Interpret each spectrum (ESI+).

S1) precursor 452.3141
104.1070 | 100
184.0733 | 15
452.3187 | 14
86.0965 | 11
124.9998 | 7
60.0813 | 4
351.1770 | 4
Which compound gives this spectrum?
Ion C22H47NO6P+, likely [M+H]+ of C22H46NO6P; structure open. Likely class: Glycerophospholipids. Estimated probability 0.94. Retention time: 229 s.

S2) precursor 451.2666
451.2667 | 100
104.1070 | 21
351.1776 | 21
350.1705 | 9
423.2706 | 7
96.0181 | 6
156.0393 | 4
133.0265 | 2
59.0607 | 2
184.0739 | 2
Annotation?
Neutral losses: CO to 423.2706. Tentative composition C23H40NaO7+. This ion alone may not settle the call. Estimated probability 0.62. Retention time: 230 s.

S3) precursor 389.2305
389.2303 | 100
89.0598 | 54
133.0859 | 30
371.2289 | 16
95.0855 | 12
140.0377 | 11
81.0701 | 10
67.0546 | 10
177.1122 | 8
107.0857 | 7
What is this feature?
Ion C21H34NaO5+, likely [M+Na]+ of C21H34O5; structure open. This scan alone may not settle the call. Estimated probability 0.90. Retention time: 231 s.

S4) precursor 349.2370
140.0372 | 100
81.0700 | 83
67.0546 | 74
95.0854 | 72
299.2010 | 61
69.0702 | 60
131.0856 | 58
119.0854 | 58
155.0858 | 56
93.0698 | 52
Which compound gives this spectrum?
The ion is C21H33O4+. Estimated probability 0.99. Retention time: 232 s.

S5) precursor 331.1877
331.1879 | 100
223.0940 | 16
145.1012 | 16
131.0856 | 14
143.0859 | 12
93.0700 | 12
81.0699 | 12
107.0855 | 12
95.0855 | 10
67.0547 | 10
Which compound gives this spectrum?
Fragments with one fitting formula: 145.1012 C11H13+, 131.0856 C10H11+, 93.0700 C7H9+. Retention time: 234 s.

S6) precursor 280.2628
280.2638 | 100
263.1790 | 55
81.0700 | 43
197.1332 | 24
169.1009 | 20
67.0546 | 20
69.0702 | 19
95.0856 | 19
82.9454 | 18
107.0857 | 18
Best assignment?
Ion C18H34NO+, likely [M+H]+ of C18H33NO; structure open. Retention time: 234 s.

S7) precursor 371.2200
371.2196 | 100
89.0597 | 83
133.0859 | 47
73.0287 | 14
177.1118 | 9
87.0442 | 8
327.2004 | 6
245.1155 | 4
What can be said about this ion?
Fragments with one fitting formula: 133.0859 C6H13O3+, 89.0597 C4H9O2+, 73.0287 C3H5O2+. Candidate ion formulas, none certain: C16H36O7P+ (score 0.12, explains 76%). Retention time: 235 s.

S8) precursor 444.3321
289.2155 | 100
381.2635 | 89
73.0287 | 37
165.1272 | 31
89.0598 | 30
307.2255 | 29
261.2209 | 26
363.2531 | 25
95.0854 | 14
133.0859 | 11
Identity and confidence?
Tentative composition C24H46NO6+. This scan alone may not settle the call. Estimated probability 0.72. Retention time: 236 s.

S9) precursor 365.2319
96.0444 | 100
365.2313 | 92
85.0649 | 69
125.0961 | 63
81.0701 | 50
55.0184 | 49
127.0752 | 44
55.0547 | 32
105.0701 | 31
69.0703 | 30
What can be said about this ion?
Tentative composition C21H33O5+. Estimated probability 0.88. Retention time: 237 s.

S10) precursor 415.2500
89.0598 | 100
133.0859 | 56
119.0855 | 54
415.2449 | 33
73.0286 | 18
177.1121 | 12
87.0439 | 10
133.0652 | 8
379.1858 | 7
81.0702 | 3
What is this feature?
Fragments with one fitting formula: 133.0859 C6H13O3+, 119.0855 C9H11+, 89.0598 C4H9O2+. Candidate ion formulas, none certain: C22H39O5S+ (score 0.68, explains 85%). The first would be C22H38O5S as [M+H]+. Retention time: 239 s.

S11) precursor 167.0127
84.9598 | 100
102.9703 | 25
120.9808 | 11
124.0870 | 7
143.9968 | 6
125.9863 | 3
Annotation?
Reads as inorganic or metal-containing ion. Estimated probability 0.80. Retention time: 239 s.

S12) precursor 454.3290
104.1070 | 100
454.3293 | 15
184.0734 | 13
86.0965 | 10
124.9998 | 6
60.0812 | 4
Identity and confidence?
Likely the lipid LPC O-14:0 (C22H48NO6P, [M+H]+). Estimated probability 0.81. Retention time: 239 s.

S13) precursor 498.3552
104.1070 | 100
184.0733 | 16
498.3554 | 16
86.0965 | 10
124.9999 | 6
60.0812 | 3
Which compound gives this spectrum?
Ion C24H53NO7P+, likely [M+H]+ of C24H52NO7P; structure open. Likely class: Glycerophospholipids. Estimated probability 0.98. Retention time: 241 s.
Chance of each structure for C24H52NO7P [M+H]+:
  1-O-(1-hydroxyhexadecyl)-glycero-3-phosphocholine, CCCCCCCCCCCCCCCC(O)OCC(O)COP(=O)([O-])OCC[N+](C)(C)C: 30%
  CCCCCCCCCCCCCCC(O)COCC(O)COP(=O)([O-])OCC[N+](C)(C)C (in silico): 3%
  other: 67%

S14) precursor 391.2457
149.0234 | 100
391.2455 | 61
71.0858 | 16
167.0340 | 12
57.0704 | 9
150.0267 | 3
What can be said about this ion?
Ion C21H36NaO5+, likely [M+Na]+ of C21H36O5; structure open. This scan alone may not settle the call. Estimated probability 0.86. Retention time: 242 s.

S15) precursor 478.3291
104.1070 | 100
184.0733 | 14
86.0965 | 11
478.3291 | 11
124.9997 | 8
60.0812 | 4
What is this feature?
Likely the lipid LPC O-16:2 (C24H48NO6P, [M+H]+). Estimated probability 0.80. Retention time: 242 s.

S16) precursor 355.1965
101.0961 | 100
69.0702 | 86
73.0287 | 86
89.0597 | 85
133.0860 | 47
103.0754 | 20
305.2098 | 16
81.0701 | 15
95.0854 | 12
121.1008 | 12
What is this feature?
Ion C15H31O9+, likely [M+H]+ of C15H30O9; structure open. This scan alone may not settle the call. Estimated probability 0.78. Retention time: 243 s.
Chance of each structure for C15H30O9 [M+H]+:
  O=COCCOCCOCCOCCOCCOCCOCCO (in silico): 9%
  O=C(O)CCOCCOCCOCCOCCOCCOCCO: 3%
  other: 88%

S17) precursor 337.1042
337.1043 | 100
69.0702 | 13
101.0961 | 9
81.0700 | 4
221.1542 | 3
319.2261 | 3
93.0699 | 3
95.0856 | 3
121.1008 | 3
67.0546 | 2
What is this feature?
Ion C18H18NaO5+, likely [M+Na]+ of C18H18O5; structure open. This scan alone may not settle the call. Estimated probability 0.72. Retention time: 243 s.

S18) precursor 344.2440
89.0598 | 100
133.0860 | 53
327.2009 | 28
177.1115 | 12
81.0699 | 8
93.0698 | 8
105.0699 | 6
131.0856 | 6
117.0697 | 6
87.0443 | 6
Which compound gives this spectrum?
Tentative composition C18H34NO5+. This scan alone may not settle the call. Estimated probability 0.78. Retention time: 243 s.

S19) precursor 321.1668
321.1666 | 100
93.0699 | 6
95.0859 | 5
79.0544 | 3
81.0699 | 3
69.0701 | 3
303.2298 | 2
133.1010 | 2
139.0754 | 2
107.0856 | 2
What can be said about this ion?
Tentative composition C16H26NaO5+. Estimated probability 0.61. Retention time: 243 s.

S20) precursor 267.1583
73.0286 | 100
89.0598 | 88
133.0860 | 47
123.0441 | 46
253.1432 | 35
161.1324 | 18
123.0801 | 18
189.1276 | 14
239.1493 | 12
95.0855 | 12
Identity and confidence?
Ion C15H23O4+, likely [M+H]+ of C15H22O4; structure open. Estimated probability 0.84. Retention time: 243 s.

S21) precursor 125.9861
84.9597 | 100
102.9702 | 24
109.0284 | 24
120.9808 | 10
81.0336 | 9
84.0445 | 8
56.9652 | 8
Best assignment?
Probably not a sample metabolite as such: calcium adduct ion, CaC3H4NO2+. Estimated probability 0.65. Retention time: 244 s.

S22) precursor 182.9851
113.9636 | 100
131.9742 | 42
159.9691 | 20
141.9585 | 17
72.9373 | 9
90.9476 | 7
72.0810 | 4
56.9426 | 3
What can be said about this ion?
Reads as inorganic or metal-containing ion. Estimated probability 0.80. Retention time: 244 s.

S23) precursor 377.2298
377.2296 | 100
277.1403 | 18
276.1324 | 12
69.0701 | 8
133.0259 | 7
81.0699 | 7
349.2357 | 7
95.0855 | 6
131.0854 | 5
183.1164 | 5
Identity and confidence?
Neutral losses: CO to 349.2357. Ion C20H34NaO5+, likely [M+Na]+ of C20H34O5; structure open. Estimated probability 0.77. Retention time: 245 s.
Chance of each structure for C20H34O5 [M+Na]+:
  alprostadil, CCCCCC(O)C=CC1C(O)CC(=O)C1CCCCCCC(=O)O: 13%
  Prostaglandin H1, CCCCCC(O)C=CC1C2CC(OO2)C1CCCCCCC(=O)O: 6%
  other: 81%

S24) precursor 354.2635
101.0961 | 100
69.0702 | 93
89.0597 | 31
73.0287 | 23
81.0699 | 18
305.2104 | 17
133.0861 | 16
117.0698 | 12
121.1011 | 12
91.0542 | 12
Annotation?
Ion C20H36NO4+, likely [M+NH4]+ of C20H32O4; structure open. This scan alone may not settle the call. Estimated probability 0.82. Retention time: 245 s.
Chance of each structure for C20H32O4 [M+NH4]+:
  Prostaglandin A1, CCCCCC(O)C=CC1C=CC(=O)C1CCCCCCC(=O)O: 25%
  Prostaglandin F2-alpha 1,11-lactone, CCCCCC(O)C=CC1C2CC(O)C1CC=CCCCC(=O)O2: 6%
  other: 69%

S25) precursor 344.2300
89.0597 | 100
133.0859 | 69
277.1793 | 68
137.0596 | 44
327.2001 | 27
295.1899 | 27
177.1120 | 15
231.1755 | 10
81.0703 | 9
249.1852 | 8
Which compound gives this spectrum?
Tentative composition C18H31N3NaO2+. Estimated probability 0.59. Retention time: 247 s.

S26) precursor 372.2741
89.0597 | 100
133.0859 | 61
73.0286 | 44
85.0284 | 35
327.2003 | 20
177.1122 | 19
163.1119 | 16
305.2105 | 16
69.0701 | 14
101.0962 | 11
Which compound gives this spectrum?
Tentative composition C20H38NO5+. Estimated probability 0.51. Retention time: 247 s.

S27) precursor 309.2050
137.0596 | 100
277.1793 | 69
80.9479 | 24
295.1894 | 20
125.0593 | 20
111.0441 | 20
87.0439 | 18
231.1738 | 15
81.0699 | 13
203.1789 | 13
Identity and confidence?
Neutral losses: CH4O to 277.1793. Ion C18H29O4+, likely [M+H]+ of C18H28O4; structure open. Estimated probability 0.77. Retention time: 248 s.

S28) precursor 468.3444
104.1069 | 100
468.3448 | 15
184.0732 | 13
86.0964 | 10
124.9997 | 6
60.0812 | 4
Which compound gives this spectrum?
Likely the lipid LPC O-15:0 (C23H50NO6P, [M+H]+). Estimated probability 0.84. Retention time: 248 s.

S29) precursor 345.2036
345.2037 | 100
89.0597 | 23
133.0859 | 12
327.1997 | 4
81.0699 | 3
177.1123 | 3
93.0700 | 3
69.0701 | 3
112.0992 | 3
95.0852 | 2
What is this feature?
Fragments with one fitting formula: 133.0859 C6H13O3+, 89.0597 C4H9O2+, 81.0699 C6H9+. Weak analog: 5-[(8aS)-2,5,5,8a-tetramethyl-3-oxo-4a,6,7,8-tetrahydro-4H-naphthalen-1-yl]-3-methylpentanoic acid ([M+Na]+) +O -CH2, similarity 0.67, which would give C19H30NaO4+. Retention time: 248 s.

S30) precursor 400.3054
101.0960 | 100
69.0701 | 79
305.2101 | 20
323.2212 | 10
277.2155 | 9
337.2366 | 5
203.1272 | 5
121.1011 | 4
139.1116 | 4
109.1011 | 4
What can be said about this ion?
Ion C22H42NO5+, likely [M+NH4]+ of C22H38O5; structure open. Estimated probability 0.77. Retention time: 249 s.

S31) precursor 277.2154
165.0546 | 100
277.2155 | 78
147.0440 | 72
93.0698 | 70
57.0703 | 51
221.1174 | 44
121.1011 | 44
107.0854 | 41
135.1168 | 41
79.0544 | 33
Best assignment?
The ion is C18H29O2+. Estimated probability 1.00. Retention time: 249 s.

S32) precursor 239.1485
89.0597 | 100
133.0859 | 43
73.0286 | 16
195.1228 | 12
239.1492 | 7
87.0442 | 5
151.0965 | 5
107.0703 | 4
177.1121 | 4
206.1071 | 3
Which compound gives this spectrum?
Likely pentaethylene glycol, OCCOCCOCCOCCOCCO (C10H22O6, [M+H]+). Likely class: Organooxygen compounds. Estimated probability 0.88. Retention time: 250 s.
Chance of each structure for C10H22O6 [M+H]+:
  pentaethylene glycol, OCCOCCOCCOCCOCCO: 88%
  other: 12%

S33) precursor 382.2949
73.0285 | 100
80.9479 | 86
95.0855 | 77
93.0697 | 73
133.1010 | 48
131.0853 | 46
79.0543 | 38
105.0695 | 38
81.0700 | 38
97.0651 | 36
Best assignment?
Tentative composition C22H40NO4+. Estimated probability 0.86. Retention time: 251 s.

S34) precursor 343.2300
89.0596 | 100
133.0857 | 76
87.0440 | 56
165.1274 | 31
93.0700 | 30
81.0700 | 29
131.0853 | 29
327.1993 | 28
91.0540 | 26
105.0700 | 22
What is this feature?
Fragments with one fitting formula: 165.1274 C11H17O+, 89.0596 C4H9O2+, 87.0440 C4H7O2+. Retention time: 251 s.

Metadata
Source given for the study: environmental samples
Acquired on: Q Exactive
Preparation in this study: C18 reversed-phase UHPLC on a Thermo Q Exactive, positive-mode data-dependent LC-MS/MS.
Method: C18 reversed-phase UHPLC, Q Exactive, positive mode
Study: EMP 500 Metabolomics
